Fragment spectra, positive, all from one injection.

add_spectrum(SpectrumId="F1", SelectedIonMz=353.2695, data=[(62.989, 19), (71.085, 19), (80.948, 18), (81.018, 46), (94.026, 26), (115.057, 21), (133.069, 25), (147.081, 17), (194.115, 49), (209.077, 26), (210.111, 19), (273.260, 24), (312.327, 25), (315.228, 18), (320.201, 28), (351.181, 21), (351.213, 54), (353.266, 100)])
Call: Formula: undetermined. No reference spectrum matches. Retention 2864 s.

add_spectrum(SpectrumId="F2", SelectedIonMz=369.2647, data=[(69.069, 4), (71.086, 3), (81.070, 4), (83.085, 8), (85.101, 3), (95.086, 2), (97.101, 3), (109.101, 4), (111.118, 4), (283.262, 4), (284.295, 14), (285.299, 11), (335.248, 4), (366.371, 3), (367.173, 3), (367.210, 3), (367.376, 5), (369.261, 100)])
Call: Mass differences fit C3H2O3 to 283.262. Low-mass fragments fit 109.101 C8H13+, 97.101 C7H13+, 95.086 C7H11+, 85.101 C6H13+, 83.085 C6H11+, 81.070 C6H9+, 71.086 C5H11+. Formula: undetermined. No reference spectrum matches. Retention 2874 s.

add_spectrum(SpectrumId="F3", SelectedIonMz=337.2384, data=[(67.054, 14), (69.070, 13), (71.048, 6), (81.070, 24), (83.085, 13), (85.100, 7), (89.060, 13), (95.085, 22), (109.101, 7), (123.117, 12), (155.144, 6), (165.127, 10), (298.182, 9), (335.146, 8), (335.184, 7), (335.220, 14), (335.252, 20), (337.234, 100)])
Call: Ion formula probably C18H34NaO4+. This spectrum alone may not be enough to confirm it. (p = 0.59). Retention 2869 s.
Peaks:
67.054 C5H7+
69.070 C5H9+
71.048 C4H7O+
81.070 C6H9+
83.085 C6H11+
85.100 C6H13+
95.085 C7H11+
109.101 C8H13+
123.117 C9H15+
155.144 C10H19O+ loss of C8H15NaO3
165.127 C11H17O+ loss of C7H17NaO3
337.234 C18H34NaO4+ (precursor)

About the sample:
Mass spectrometer: maXis
Preparation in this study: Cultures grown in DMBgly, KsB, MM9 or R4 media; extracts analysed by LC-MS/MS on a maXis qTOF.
Medium: MM9
Run type: medium control
Study: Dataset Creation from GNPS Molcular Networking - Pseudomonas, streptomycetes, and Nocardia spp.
Tags: paired omics, Pseudomonas, Nocardia, Streptomycetes
